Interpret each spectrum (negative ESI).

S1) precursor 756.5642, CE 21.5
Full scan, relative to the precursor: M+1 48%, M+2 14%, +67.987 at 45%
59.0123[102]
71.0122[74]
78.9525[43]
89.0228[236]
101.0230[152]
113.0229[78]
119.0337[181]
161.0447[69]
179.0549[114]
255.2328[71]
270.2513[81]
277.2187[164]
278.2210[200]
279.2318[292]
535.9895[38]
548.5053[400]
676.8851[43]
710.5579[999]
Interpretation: The ion is C42H78NO10-. tR 808 s.

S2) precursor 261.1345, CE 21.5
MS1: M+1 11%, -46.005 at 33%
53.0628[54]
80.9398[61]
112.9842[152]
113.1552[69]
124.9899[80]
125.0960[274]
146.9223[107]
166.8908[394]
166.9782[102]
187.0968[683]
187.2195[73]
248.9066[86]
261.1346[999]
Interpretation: Ion formula probably C12H21O6-. tR 2253 s.

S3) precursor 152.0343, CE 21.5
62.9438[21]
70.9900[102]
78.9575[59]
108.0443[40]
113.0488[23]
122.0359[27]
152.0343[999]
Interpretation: Precursor loses CO2 to 108.0443. tR 2295 s.

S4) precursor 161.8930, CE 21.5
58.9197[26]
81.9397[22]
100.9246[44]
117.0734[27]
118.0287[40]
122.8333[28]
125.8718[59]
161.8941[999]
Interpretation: Reads as inorganic or metal-containing ion. The spectrum may be mixed. tR 2060 s.

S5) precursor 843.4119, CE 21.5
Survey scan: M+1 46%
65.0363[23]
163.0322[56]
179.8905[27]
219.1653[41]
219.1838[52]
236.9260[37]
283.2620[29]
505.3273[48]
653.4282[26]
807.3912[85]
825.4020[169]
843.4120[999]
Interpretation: Precursor loses H2O to 825.4020, 2 H2O to 807.3912. tR 713 s.

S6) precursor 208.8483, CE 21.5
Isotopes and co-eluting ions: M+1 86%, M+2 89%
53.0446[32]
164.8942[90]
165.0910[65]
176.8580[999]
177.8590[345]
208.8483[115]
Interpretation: Reads as inorganic or metal-containing ion. tR 1477 s.

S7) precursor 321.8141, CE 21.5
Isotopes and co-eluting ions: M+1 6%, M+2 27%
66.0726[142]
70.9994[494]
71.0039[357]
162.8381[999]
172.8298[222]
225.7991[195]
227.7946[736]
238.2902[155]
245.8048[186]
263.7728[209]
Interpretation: Reads as inorganic or metal-containing ion. tR 2452 s.

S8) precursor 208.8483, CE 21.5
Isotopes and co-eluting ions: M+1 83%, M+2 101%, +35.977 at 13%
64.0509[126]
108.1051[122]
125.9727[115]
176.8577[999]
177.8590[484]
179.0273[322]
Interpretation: Reads as inorganic or metal-containing ion. tR 782 s.

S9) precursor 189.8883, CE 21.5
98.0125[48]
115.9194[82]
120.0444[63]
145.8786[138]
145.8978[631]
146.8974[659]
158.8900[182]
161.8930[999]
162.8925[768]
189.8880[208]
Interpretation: Reads as inorganic or metal-containing ion. tR 2260 s.

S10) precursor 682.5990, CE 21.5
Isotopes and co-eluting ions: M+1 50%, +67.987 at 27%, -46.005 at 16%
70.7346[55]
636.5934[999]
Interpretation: Ion formula probably C41H80NO6-. A better scan would help confirm this. tR 1325 s.
Peaks:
  636.5934 = C40H78NO4- (CH2O2 lost)

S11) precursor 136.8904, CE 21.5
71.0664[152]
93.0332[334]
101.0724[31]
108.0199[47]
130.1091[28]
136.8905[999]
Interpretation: No annotation. The spectrum may be mixed. tR 946 s.

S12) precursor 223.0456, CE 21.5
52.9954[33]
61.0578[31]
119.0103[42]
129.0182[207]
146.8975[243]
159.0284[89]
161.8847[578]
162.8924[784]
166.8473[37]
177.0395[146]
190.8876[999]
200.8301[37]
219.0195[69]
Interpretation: Reads as inorganic or metal-containing ion. The spectrum may be mixed. tR 901 s.

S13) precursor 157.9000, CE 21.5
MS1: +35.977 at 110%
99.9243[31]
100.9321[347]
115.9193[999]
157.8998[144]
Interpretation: Reads as inorganic or metal-containing ion. tR 1631 s.

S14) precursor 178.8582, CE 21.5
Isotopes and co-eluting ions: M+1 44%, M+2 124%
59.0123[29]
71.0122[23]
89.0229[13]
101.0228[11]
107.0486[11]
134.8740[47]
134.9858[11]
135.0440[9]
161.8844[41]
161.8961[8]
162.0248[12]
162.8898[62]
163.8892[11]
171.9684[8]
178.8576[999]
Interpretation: Reads as inorganic or metal-containing ion. tR 1598 s.

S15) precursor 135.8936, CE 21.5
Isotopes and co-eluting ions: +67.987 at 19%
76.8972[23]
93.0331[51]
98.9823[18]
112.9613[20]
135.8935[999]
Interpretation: Reads as inorganic or metal-containing ion. tR 1522 s.

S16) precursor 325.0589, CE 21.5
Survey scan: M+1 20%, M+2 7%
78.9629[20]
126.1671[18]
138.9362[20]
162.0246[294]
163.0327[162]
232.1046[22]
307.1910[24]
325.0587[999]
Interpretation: Ion formula probably C16H13N4S2-. A better scan would help confirm this. tR 1979 s.

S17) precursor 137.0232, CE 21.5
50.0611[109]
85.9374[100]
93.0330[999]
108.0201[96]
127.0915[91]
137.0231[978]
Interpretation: Precursor loses CO2 to 93.0330. tR 700 s.

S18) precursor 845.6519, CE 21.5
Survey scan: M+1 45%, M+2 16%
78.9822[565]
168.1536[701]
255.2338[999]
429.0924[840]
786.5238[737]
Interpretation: [M+HCOO]- of C50H88O7; a weak lead is CCCCCCCCCCCCCCCC(=O)OCC1OC(OC2CCC3(C)C(=CCC4C3CCC3(C)C(C(C)CCC(C)C(C)C)CCC43)C2)C(O)C(O)C1O or something close to it. tR 1478 s.

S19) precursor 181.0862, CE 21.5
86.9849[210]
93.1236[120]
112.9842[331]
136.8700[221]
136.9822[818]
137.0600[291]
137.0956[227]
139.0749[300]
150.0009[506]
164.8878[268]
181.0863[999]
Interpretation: Precursor loses C2H2O to 139.0749, CO2 to 137.0956. tR 1098 s.

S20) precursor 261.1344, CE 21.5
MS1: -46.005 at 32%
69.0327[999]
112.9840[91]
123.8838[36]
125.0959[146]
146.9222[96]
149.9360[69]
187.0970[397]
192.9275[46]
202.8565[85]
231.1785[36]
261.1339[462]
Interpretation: Ion formula probably C12H21O6-. This ion alone may not settle the call. tR 1257 s.

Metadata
Organism or sample type: Solanum lycopersicum
Mass spectrometer: Thermo Q Exactive Plus Orbitrap
Preparation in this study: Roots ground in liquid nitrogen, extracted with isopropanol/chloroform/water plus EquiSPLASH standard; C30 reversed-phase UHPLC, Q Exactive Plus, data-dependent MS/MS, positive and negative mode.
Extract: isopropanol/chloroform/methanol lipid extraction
Strain: Moneymaker
Treatment: control (no waterlogging)
Material: roots
Method: C30 reversed phase, negative mode
Study: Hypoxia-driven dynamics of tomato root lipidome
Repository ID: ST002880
